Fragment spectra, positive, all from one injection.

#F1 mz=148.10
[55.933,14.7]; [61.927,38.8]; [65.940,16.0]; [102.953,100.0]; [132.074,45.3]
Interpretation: Likely inorganic or metal-containing ion. A better scan would help confirm this. (p = 0.78). Retention 8.6 min.

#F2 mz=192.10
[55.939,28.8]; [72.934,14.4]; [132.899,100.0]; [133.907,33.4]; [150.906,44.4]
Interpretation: Likely inorganic or metal-containing ion. A better scan would help confirm this. (p = 0.78). Retention 8.6 min.

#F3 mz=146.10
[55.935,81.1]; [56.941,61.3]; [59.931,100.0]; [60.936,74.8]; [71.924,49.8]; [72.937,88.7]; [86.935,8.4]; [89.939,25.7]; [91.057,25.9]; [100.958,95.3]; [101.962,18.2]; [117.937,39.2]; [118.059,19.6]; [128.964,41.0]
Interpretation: Likely inorganic or metal-containing ion. (p = 0.80). Retention 8.6 min.

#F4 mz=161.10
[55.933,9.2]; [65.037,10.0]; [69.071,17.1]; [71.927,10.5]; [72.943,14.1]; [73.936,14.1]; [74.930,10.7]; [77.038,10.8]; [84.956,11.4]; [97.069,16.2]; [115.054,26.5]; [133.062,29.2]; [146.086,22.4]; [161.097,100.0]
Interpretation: Likely inorganic or metal-containing ion. A better scan would help confirm this. (p = 0.78). Retention 8.6 min.

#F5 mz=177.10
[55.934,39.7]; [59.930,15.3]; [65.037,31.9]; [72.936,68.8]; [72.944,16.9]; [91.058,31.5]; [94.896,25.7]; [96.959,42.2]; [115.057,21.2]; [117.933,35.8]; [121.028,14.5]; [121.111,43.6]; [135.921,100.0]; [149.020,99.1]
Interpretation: Likely inorganic or metal-containing ion. A better scan would help confirm this. (p = 0.78). Retention 8.6 min.

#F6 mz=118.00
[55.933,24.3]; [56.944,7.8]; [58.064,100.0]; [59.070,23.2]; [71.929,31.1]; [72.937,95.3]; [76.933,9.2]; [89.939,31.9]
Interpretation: Likely inorganic or metal-containing ion. (p = 0.80). Retention 8.6 min.

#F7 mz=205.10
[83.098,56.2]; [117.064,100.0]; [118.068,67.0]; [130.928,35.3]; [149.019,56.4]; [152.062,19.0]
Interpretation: Likely inorganic or metal-containing ion. A better scan would help confirm this. (p = 0.78). Retention 8.6 min.

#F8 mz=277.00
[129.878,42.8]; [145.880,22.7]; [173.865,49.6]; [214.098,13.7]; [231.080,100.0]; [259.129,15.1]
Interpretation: Likely inorganic or metal-containing ion. A better scan would help confirm this. (p = 0.78). Retention 8.6 min.

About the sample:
Sample origin: Mus musculus
Instrument: ABI Sciex 5600 TripleTOF
Material: serum
Treatment: none (chow diet)
Genotype: wild type
This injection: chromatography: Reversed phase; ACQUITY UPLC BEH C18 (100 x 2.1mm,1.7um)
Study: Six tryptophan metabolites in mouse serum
